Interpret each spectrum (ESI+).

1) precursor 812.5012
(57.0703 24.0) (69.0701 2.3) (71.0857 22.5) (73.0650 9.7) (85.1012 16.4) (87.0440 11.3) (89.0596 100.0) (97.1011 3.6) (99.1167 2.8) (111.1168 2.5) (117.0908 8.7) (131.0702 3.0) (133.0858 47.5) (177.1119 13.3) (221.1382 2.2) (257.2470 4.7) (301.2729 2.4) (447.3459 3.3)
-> Tentatively CCCCCCCCCCCCOCCOCCOCCOCCOCCOCCOCCOCCOCCOCCOCCOCCOS(=O)(=O)O or a related isomer (C36H74O16S, [M+NH4]+). Retention 6.1 min.
Annotated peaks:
257.2470 = C16H33O2+
177.1119 = C8H17O4+
117.0908 = C6H13O2+
89.0596 = C4H9O2+
87.0440 = C4H7O2+
85.1012 = C6H13+
73.0650 = C4H9O+
71.0857 = C5H11+
57.0703 = C4H9+
Chance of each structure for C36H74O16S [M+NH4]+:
CCCCCCCCCCCCOCCOCCOCCOCCOCCOCCOCCOCCOCCOCCOCCOCCOS(=O)(=O)O (0.53)
none of these (0.47)

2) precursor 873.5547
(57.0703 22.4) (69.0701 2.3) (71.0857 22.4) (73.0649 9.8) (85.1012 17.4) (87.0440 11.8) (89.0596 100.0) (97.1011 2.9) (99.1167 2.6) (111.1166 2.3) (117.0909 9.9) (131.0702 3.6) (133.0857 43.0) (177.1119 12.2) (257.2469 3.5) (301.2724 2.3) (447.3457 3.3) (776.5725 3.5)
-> Fragments with one fitting formula: 89.0596 C4H9O2+, 87.0440 C4H7O2+, 85.1012 C6H13+, 73.0649 C4H9O+, 71.0857 C5H11+, 57.0703 C4H9+. Commonly read as 89.0596 (polyethylene glycol unit), though other structures fit. Retention 6.1 min.

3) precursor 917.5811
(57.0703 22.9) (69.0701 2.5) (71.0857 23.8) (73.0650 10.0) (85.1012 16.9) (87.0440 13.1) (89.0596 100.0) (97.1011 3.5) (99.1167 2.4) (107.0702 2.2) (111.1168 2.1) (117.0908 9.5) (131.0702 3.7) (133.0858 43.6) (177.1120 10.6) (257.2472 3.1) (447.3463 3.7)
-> Best ion formula, uncertain: C52H82N2NaO10+. Another ion of the same compound would help confirm this. Retention 6.1 min.
Annotated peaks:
117.0908 = C6H13O2+
87.0440 = C4H7O2+
85.1012 = C6H13+
73.0650 = C4H9O+
71.0857 = C5H11+
57.0703 = C4H9+

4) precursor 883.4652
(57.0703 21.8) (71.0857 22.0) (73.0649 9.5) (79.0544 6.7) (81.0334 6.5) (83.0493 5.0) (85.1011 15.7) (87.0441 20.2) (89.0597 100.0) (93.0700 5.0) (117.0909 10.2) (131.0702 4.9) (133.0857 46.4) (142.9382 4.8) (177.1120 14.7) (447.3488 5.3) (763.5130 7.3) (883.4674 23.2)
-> Fragments with one fitting formula: 117.0909 C6H13O2+, 89.0597 C4H9O2+, 87.0441 C4H7O2+, 85.1011 C6H13+, 81.0334 C5H5O+, 79.0544 C6H7+, 73.0649 C4H9O+, 71.0857 C5H11+, 57.0703 C4H9+. Commonly read as 89.0597 (polyethylene glycol unit), though other structures fit. Retention 6.1 min.

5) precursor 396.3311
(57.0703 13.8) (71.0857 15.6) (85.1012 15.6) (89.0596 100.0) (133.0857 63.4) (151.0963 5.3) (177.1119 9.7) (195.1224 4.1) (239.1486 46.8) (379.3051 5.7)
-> Tentatively 2-[2-[2-[2-(2-decoxyethoxy)ethoxy]ethoxy]ethoxy]ethanol, CCCCCCCCCCOCCOCCOCCOCCOCCO or a related isomer (C20H42O6, [M+NH4]+). Likely class: Organooxygen compounds. Retention 6.2 min.
Annotated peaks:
379.3051 = C20H43O6+
239.1486 = C10H23O6+
195.1224 = C8H19O5+
177.1119 = C8H17O4+
151.0963 = C6H15O4+
89.0596 = C4H9O2+
85.1012 = C6H13+
71.0857 = C5H11+
57.0703 = C4H9+
Chance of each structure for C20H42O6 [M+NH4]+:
2-[2-[2-[2-(2-decoxyethoxy)ethoxy]ethoxy]ethoxy]ethanol, CCCCCCCCCCOCCOCCOCCOCCOCCO (0.52)
CCCCC(C)CCCCOCCOCCOCCOCCOCCO (0.06)
CCCCCCC(C)CCOCCOCCOCCOCCOCCO (0.05)
CC(C)CCCCCCCOCCOCCOCCOCCOCCO (0.04)
CCCCCC(C)CCCOCCOCCOCCOCCOCCO (0.04)
none of these (0.29)

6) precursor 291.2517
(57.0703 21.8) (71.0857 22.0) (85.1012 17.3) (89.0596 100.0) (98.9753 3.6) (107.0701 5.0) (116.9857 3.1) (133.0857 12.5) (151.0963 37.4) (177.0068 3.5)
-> Tentatively 2-[2-(2-decoxyethoxy)ethoxy]ethanol, CCCCCCCCCCOCCOCCOCCO or a related isomer (C16H34O4, [M+H]+). Retention 6.2 min.
Annotated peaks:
151.0963 = C6H15O4+
107.0701 = C4H11O3+
85.1012 = C6H13+
71.0857 = C5H11+
57.0703 = C4H9+
Chance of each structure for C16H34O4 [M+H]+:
2-[2-(2-decoxyethoxy)ethoxy]ethanol, CCCCCCCCCCOCCOCCOCCO (0.70)
2-[2-(2-decan-2-yloxyethoxy)ethoxy]ethanol, CCCCCCCCC(C)OCCOCCOCCO (0.07)
none of these (0.23)

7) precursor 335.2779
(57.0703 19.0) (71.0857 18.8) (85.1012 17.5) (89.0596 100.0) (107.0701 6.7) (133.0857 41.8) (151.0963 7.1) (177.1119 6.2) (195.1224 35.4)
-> Tentatively 2-[2-[2-(2-decoxyethoxy)ethoxy]ethoxy]ethanol, CCCCCCCCCCOCCOCCOCCOCCO or a related isomer (C18H38O5, [M+H]+). Likely class: Organooxygen compounds. Retention 6.2 min.
Annotated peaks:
195.1224 = C8H19O5+
151.0963 = C6H15O4+
107.0701 = C4H11O3+
85.1012 = C6H13+
71.0857 = C5H11+
57.0703 = C4H9+
Chance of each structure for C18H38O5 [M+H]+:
2-[2-[2-(2-decoxyethoxy)ethoxy]ethoxy]ethanol, CCCCCCCCCCOCCOCCOCCOCCO (0.70)
none of these (0.30)

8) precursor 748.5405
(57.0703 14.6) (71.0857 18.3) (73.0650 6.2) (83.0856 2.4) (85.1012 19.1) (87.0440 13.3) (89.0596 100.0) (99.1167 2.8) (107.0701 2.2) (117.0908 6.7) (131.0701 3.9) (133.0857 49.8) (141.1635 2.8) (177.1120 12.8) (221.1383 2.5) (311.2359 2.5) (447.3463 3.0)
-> Tentatively CCCCCCCCCCOCCOCCOCCOCCOCCOCCOCCOCCOCCOCCOCCOCCOCCO or a related isomer (C36H74O14, [M+NH4]+). Retention 6.2 min.
Annotated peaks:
177.1120 = C8H17O4+
117.0908 = C6H13O2+
89.0596 = C4H9O2+
87.0440 = C4H7O2+
85.1012 = C6H13+
73.0650 = C4H9O+
71.0857 = C5H11+
57.0703 = C4H9+
Chance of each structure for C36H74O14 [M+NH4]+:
CCCCCCCCCCOCCOCCOCCOCCOCCOCCOCCOCCOCCOCCOCCOCCOCCO (0.61)
none of these (0.39)

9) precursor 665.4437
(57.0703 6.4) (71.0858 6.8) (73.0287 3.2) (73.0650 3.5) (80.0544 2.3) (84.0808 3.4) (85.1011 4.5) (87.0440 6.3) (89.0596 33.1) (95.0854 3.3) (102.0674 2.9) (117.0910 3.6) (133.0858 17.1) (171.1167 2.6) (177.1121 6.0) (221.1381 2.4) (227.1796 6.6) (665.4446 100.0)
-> Fragments with one fitting formula: 171.1167 C13H15+, 117.0910 C6H13O2+, 95.0854 C7H11+, 89.0596 C4H9O2+, 87.0440 C4H7O2+, 85.1011 C6H13+, 84.0808 C5H10N+, 73.0650 C4H9O+, 73.0287 C3H5O2+, 71.0858 C5H11+, 57.0703 C4H9+. Commonly read as 89.0596 (polyethylene glycol unit), though other structures fit. Retention 6.2 min.

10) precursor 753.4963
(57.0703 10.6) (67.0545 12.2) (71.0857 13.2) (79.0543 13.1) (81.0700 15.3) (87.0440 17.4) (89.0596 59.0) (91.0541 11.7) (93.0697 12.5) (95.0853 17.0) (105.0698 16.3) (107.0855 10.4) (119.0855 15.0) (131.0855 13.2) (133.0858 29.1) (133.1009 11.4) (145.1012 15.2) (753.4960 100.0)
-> Tentatively CCCCCCCCCCOCCOCCOCCOCCOCCOCCOCCOCCOCCOCCOCCOCCOCCO or a related isomer (C36H74O14, [M+Na]+). Likely class: Organooxygen compounds. Another ion of the same compound would help confirm this. Retention 6.2 min.
Annotated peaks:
753.4960 = C36H74NaO14+ precursor
145.1012 = C11H13+
131.0855 = C10H11+
119.0855 = C9H11+
107.0855 = C8H11+
105.0698 = C8H9+
95.0853 = C7H11+
93.0697 = C7H9+
91.0541 = C7H7+
89.0596 = C4H9O2+
87.0440 = C4H7O2+
81.0700 = C6H9+
79.0543 = C6H7+
71.0857 = C5H11+
67.0545 = C5H7+
57.0703 = C4H9+

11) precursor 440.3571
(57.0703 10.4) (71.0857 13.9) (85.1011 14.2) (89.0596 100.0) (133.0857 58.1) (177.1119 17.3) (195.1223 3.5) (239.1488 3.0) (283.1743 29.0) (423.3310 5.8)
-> Tentatively CCCCCCCCCCOCCOCCOCCOCCOCCOCCO or a related isomer (C22H46O7, [M+NH4]+). Likely class: Organooxygen compounds. Retention 6.2 min.
Annotated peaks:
423.3310 = C22H47O7+
283.1743 = C12H27O7+
177.1119 = C8H17O4+
89.0596 = C4H9O2+
85.1011 = C6H13+
71.0857 = C5H11+
57.0703 = C4H9+
Chance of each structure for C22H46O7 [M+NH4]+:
CCCCCCCCCCOCCOCCOCCOCCOCCOCCO (0.64)
CC(C)CCCCCCCOCCOCCOCCOCCOCCOCCO (0.06)
none of these (0.30)

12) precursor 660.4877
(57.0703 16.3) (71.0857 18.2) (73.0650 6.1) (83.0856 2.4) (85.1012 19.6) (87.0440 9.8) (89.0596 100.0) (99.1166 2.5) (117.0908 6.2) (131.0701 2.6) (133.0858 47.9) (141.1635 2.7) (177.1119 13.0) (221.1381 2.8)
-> Tentatively CCCCCCCCCCOCCOCCOCCOCCOCCOCCOCCOCCOCCOCCOCCO or a related isomer (C32H66O12, [M+NH4]+). Retention 6.2 min.
Annotated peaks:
177.1119 = C8H17O4+
117.0908 = C6H13O2+
89.0596 = C4H9O2+
87.0440 = C4H7O2+
85.1012 = C6H13+
73.0650 = C4H9O+
71.0857 = C5H11+
57.0703 = C4H9+
Chance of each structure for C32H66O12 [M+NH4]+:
CCCCCCCCCCOCCOCCOCCOCCOCCOCCOCCOCCOCCOCCOCCO (0.61)
none of these (0.39)

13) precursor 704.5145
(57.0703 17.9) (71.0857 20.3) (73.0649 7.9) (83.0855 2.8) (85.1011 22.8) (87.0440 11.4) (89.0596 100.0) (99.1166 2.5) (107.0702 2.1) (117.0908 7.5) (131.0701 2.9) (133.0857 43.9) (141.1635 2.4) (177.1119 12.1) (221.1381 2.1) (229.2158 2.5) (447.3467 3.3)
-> Tentatively CCCCCCCCCCOCCOCCOCCOCCOCCOCCOCCOCCOCCOCCOCCOCCO or a related isomer (C34H70O13, [M+NH4]+). Retention 6.2 min.
Annotated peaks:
177.1119 = C8H17O4+
117.0908 = C6H13O2+
89.0596 = C4H9O2+
87.0440 = C4H7O2+
85.1011 = C6H13+
73.0649 = C4H9O+
71.0857 = C5H11+
57.0703 = C4H9+
Chance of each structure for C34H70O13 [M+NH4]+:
CCCCCCCCCCOCCOCCOCCOCCOCCOCCOCCOCCOCCOCCOCCOCCO (0.58)
none of these (0.42)

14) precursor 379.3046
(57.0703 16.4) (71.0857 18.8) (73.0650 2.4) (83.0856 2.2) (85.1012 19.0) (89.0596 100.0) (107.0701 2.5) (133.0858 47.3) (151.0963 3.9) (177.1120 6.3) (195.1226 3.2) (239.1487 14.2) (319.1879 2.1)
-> Tentatively 2-[2-[2-[2-(2-decoxyethoxy)ethoxy]ethoxy]ethoxy]ethanol, CCCCCCCCCCOCCOCCOCCOCCOCCO or a related isomer (C20H42O6, [M+H]+). Likely class: Organooxygen compounds. Retention 6.2 min.
Annotated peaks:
239.1487 = C10H23O6+
177.1120 = C8H17O4+
89.0596 = C4H9O2+
85.1012 = C6H13+
71.0857 = C5H11+
57.0703 = C4H9+
Chance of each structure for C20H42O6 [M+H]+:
2-[2-[2-[2-(2-decoxyethoxy)ethoxy]ethoxy]ethoxy]ethanol, CCCCCCCCCCOCCOCCOCCOCCOCCO (0.63)
CCCCCCC(C)CCOCCOCCOCCOCCOCCO (0.03)
none of these (0.34)

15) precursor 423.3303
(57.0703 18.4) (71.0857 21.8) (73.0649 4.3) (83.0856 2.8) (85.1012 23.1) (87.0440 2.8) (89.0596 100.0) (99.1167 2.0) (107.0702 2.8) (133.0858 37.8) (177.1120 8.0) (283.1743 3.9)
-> Tentatively CCCCCCCCCCOCCOCCOCCOCCOCCOCCO or a related isomer (C22H46O7, [M+H]+). Likely class: Organooxygen compounds. Retention 6.2 min.
Annotated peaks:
177.1120 = C8H17O4+
89.0596 = C4H9O2+
85.1012 = C6H13+
73.0649 = C4H9O+
71.0857 = C5H11+
57.0703 = C4H9+
Chance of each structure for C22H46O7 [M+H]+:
CCCCCCCCCCOCCOCCOCCOCCOCCOCCO (0.60)
none of these (0.40)

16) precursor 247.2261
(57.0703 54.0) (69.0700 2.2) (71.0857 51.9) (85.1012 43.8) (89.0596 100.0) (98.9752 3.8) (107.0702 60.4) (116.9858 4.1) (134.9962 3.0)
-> Tentatively 2-(2-decoxyethoxy)ethanol, CCCCCCCCCCOCCOCCO or a related isomer (C14H30O3, [M+H]+). Likely class: Organooxygen compounds. Retention 6.2 min.
Annotated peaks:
107.0702 = C4H11O3+
85.1012 = C6H13+
71.0857 = C5H11+
57.0703 = C4H9+
Chance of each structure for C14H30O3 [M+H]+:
2-(2-decoxyethoxy)ethanol, CCCCCCCCCCOCCOCCO (0.69)
none of these (0.31)

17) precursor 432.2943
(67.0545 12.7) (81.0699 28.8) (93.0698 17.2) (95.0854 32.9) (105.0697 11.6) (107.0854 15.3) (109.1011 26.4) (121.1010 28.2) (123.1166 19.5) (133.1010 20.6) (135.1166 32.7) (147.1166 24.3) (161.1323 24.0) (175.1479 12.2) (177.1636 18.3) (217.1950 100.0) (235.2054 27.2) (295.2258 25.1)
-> Ion C22H42NO7+, likely [M+NH4]+ of C22H38O7; structure open. Retention 6.2 min.
Annotated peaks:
295.2258 = C18H31O3+
235.2054 = C16H27O+
217.1950 = C16H25+
177.1636 = C13H21+
175.1479 = C13H19+
161.1323 = C12H17+
147.1166 = C11H15+
135.1166 = C10H15+
123.1166 = C9H15+
109.1011 = C8H13+
107.0854 = C8H11+
105.0697 = C8H9+
95.0854 = C7H11+
93.0698 = C7H9+
81.0699 = C6H9+
67.0545 = C5H7+

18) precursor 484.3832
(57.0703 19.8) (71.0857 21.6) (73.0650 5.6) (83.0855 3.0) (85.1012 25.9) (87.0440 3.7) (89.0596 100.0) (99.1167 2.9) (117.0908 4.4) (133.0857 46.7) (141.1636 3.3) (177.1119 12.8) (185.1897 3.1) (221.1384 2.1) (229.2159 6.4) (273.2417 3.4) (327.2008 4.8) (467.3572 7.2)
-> Tentatively CCCCCCCCCCOCCOCCOCCOCCOCCOCCOCCO or a related isomer (C24H50O8, [M+NH4]+). Likely class: Organooxygen compounds. Retention 6.2 min.
Annotated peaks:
467.3572 = C24H51O8+
327.2008 = C14H31O8+
229.2159 = C14H29O2+
177.1119 = C8H17O4+
117.0908 = C6H13O2+
89.0596 = C4H9O2+
85.1012 = C6H13+
73.0650 = C4H9O+
71.0857 = C5H11+
57.0703 = C4H9+
Chance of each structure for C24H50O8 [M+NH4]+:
CCCCCCCCCCOCCOCCOCCOCCOCCOCCOCCO (0.68)
none of these (0.32)

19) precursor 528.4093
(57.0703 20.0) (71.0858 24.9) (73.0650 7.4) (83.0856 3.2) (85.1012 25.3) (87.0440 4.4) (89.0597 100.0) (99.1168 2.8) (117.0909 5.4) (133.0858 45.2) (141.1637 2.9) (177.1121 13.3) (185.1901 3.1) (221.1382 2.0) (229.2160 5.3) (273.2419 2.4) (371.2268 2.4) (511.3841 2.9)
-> [M+NH4]+ of C26H54O9; probably CCCCCCCCCCOCCOCCOCCOCCOCCOCCOCCOCCO or a near isomer. Retention 6.2 min.
Annotated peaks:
229.2160 = C14H29O2+
177.1121 = C8H17O4+
117.0909 = C6H13O2+
89.0597 = C4H9O2+
87.0440 = C4H7O2+
85.1012 = C6H13+
73.0650 = C4H9O+
71.0858 = C5H11+
57.0703 = C4H9+
Chance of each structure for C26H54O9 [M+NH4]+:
CCCCCCCCCCOCCOCCOCCOCCOCCOCCOCCOCCO (0.71)
none of these (0.29)

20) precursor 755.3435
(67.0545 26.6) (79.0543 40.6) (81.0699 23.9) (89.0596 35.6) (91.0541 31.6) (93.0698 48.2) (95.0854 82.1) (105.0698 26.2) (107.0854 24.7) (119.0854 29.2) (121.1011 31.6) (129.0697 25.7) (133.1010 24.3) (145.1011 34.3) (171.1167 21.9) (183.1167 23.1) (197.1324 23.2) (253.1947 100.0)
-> Best ion formula, uncertain: C35H56NaO16+. The call may need more than this one scan. Retention 6.2 min.
Annotated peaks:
253.1947 = C19H25+
197.1324 = C15H17+
183.1167 = C14H15+
171.1167 = C13H15+
145.1011 = C11H13+
129.0697 = C10H9+
119.0854 = C9H11+
107.0854 = C8H11+
105.0698 = C8H9+
95.0854 = C7H11+
93.0698 = C7H9+
91.0541 = C7H7+
89.0596 = C4H9O2+
81.0699 = C6H9+
79.0543 = C6H7+
67.0545 = C5H7+

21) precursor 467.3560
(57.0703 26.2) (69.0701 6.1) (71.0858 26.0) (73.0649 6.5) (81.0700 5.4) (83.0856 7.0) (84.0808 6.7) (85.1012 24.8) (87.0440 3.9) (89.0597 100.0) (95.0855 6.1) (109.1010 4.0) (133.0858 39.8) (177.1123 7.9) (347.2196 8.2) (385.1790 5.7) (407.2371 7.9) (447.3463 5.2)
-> Ion C24H51O8+, likely [M+H]+ of C24H50O8; structure open. Retention 6.2 min.
Annotated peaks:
177.1123 = C8H17O4+
109.1010 = C8H13+
95.0855 = C7H11+
89.0597 = C4H9O2+
85.1012 = C6H13+
83.0856 = C6H11+
81.0700 = C6H9+
73.0649 = C4H9O+
71.0858 = C5H11+
69.0701 = C5H9+
57.0703 = C4H9+
Chance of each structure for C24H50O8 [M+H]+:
CCCCCCCCCCOCCOCCOCCOCCOCCOCCOCCO (0.44)
none of these (0.56)

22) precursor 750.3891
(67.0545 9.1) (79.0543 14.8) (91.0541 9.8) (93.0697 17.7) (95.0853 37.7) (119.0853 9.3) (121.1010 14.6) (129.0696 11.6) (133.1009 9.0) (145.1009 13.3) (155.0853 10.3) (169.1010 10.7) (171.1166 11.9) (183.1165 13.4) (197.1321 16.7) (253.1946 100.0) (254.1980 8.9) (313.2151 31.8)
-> Ranked ion formulas (unconfirmed): C35H60NO16+ (score 0.70, explains 96%). The first would be C35H56O16 as [M+NH4]+. If C35H60NO16+: peaks explained: 313.2151 C21H29O2+, 253.1946 C19H25+, 197.1321 C15H17+, 183.1165 C14H15+, 171.1166 C13H15+, 169.1010 C13H13+, 155.0853 C12H11+, 145.1009 C11H13+, 129.0696 C10H9+, 119.0853 C9H11+, 95.0853 C7H11+, 93.0697 C7H9+, 91.0541 C7H7+, 79.0543 C6H7+, 67.0545 C5H7+. Retention 6.2 min.

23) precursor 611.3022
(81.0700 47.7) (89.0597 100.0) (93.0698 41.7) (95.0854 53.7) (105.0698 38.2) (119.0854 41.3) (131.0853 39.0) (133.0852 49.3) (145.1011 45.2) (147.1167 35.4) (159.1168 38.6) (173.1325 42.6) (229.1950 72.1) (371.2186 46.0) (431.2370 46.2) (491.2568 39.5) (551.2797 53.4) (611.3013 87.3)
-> Mass differences fit C2H4O2 to 551.2797. Fragments with one fitting formula: 173.1325 C13H17+, 159.1168 C12H15+, 147.1167 C11H15+, 145.1011 C11H13+, 131.0853 C10H11+, 119.0854 C9H11+, 105.0698 C8H9+, 95.0854 C7H11+, 93.0698 C7H9+, 89.0597 C4H9O2+, 81.0700 C6H9+. Commonly read as 89.0597 (polyethylene glycol unit), though other structures fit. Retention 6.2 min.

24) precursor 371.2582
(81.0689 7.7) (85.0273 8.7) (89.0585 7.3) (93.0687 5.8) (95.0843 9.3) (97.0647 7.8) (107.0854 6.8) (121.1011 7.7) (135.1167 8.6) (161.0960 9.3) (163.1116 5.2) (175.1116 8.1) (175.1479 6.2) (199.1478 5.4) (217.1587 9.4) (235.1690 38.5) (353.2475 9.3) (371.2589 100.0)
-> Tentatively 3-oxochola-4,6-dien-24-oate, CC(CCC(=O)O)C1CCC2C3C=CC4=CC(=O)CCC4(C)C3CCC12C (C24H34O3, [M+H]+). Likely class: Steroids and steroid derivatives. Retention 6.3 min.
Annotated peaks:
371.2589 = C24H35O3+ precursor
353.2475 = C24H33O2+
235.1690 = C15H23O2+
217.1587 = C15H21O+
199.1478 = C15H19+
175.1479 = C13H19+
175.1116 = C12H15O+
163.1116 = C11H15O+
161.0960 = C11H13O+
135.1167 = C10H15+
107.0854 = C8H11+
97.0647 = C6H9O+
81.0689 = C6H9+
Chance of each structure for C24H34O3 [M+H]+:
3-oxochola-4,6-dien-24-oate, CC(CCC(=O)O)C1CCC2C3C=CC4=CC(=O)CCC4(C)C3CCC12C (0.60)
C=CCC1CC2=CC(=O)CCC2(C)C2CCC3(C)C(CC(=O)O)CCC3C12 (0.12)
CC(CCC(=O)O)C1CCC2C3C=CC4=CCCC(=O)C4(C)C3CCC12C (0.06)
CC(CC(=O)O)C1CCC2C3C=CC4=CC(=O)CC(C)C4(C)C3CCC12C (0.06)
none of these (0.16)

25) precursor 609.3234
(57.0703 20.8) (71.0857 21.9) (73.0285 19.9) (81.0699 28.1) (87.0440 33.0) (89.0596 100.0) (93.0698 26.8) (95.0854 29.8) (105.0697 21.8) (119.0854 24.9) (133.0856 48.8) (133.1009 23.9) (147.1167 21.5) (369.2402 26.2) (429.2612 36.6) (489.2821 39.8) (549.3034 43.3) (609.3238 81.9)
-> Ranked ion formulas (unconfirmed): C32H49O11+ (score 0.16, explains 100%). Mass differences fit C2H4O2 to 549.3034, C6H12O6 to 429.2612. Fragments with one fitting formula: 147.1167 C11H15+, 119.0854 C9H11+, 105.0697 C8H9+, 95.0854 C7H11+, 93.0698 C7H9+, 89.0596 C4H9O2+, 87.0440 C4H7O2+, 81.0699 C6H9+, 73.0285 C3H5O2+, 71.0857 C5H11+, 57.0703 C4H9+. Commonly read as 89.0596 (polyethylene glycol unit), though other structures fit. Retention 6.3 min.

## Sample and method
Organism or sample type: Homo sapiens
Instrument: Q Exactive
Study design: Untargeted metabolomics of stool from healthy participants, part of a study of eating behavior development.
Method: C18 RP-UHPLC, Q Exactive, positive mode
Clinical group: healthy
Extract: ethanol-water (9:1)
Material: stool
Project: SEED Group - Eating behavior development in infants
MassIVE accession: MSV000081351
